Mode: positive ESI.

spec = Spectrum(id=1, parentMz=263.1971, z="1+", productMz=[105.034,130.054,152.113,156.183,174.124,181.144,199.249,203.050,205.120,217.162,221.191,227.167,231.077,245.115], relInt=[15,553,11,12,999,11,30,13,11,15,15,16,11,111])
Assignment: Ion C12H27N2O4+, likely [M+H]+ of C12H26N2O4; structure open. This scan alone may not settle the call. tR 3.0 min.

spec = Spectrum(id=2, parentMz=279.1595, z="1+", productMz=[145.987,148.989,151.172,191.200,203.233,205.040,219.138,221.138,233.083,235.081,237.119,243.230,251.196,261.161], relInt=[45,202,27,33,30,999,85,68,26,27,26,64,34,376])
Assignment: Composition C16H23O4+; not identified further. This scan alone may not settle the call. Much of the strong signal is not assigned to this ion. tR 3.3 min.

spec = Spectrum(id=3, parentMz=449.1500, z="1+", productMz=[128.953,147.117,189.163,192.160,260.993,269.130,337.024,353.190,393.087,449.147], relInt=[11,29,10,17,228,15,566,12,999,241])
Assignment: Neutral losses: C4H8 to 393.087. Ranked ion formulas (unconfirmed): C20H25N4O6S+ (score 0.26, explains 89%). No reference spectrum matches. tR 3.4 min.

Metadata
Species: Homo sapiens
Instrument: LTQ Velos ETD
Study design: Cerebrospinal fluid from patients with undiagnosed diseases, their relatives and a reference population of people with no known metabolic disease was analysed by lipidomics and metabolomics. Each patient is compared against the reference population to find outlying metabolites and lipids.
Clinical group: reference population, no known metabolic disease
Material: cerebrospinal fluid
Method: LC-MS/MS lipidomics, positive mode
Project: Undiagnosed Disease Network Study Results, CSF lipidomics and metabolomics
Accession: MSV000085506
